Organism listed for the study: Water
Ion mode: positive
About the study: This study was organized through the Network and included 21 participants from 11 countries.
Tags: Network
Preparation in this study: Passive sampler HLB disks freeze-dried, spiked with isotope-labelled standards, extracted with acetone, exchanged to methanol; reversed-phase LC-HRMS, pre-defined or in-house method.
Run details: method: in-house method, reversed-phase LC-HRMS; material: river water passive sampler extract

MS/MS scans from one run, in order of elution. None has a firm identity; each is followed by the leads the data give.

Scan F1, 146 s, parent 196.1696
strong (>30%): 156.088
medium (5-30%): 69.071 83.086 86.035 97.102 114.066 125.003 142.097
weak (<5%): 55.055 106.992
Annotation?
Best ion formula, uncertain: C12H22NO+. This scan alone may not settle the call. Much of the strong signal is not assigned to this ion.

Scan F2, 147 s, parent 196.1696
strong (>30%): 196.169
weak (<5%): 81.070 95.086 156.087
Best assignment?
Best ion formula, uncertain: C12H22NO+.

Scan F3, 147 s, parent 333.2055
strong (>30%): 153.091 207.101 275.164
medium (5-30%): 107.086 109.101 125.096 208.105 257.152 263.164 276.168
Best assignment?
Tentatively Cannabichromanon, CCCCCc1cc(O)c2c(c1)OC(C)(C)C(CCC(C)=O)C2=O or a related isomer (C20H28O4, [M+H]+). Confidence 0.52.
Assigned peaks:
275.164 C17H23O3+ loss of C3H6O
263.164 C16H23O3+ loss of C4H6O
207.101 C12H15O3+
153.091 C9H13O2+
125.096 C8H13O+
109.101 C8H13+
107.086 C8H11+
Structure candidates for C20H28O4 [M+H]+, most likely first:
0.47 Cannabichromanon, CCCCCc1cc(O)c2c(c1)OC(C)(C)C(CCC(C)=O)C2=O
0.53 none of these

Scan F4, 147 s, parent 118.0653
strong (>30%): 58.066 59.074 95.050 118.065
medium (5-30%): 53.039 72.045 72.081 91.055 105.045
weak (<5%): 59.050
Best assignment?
Best ion formula, uncertain: C8H8N+. The call may need more than this one scan.

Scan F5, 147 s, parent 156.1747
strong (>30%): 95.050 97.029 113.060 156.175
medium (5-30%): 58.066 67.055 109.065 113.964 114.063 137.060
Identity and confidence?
Best ion formula, uncertain: C10H22N+. Much of the strong signal is not assigned to this ion.

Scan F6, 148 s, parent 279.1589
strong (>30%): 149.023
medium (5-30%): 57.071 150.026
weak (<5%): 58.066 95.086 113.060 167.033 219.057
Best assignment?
C16H23O4+; most likely C16H22O4 as [M+H]+. No structure assigned. Likely class: Benzene and substituted derivatives. Confidence 1.00.
Assigned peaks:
149.023 C8H5O3+
113.060 C6H9O2+
57.071 C4H9+
Structure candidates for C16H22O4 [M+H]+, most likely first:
0.30 Dibutyl phthalate, CCCCOC(=O)c1ccccc1C(=O)OCCCC
0.11 Diisobutyl phthalate, CC(C)COC(=O)c1ccccc1C(=O)OCC(C)C
0.59 none of these

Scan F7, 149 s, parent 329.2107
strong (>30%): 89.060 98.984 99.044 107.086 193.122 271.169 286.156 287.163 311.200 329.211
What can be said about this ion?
C21H29O3+; most likely C21H28O3 as [M+H]+. No structure assigned. Likely class: Benzopyrans. Confidence 0.81.
Assigned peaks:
329.211 C21H29O3+ (precursor)
311.200 C21H27O2+ loss of H2O
287.163 C18H23O3+ loss of C3H6
286.156 C18H22O3+•
271.169 C18H23O2+ loss of C3H6O
193.122 C12H17O2+
107.086 C8H11+
99.044 C5H7O2+
Structure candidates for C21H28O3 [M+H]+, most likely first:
0.08 CCCCCc1cc(O)c2c(c1)OC(C)(C)C1=C2C(=O)C(C)CC1
0.08 CCCCCc1cc(O)c2c(c1)OC(C)(C)C1=C2CC(C)CC1=O
0.84 none of these

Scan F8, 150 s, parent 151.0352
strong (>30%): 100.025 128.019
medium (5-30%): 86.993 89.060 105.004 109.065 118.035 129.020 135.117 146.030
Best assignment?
Reads as magnesium adduct ion (MgC5H7N2O2+). Confidence 0.79.
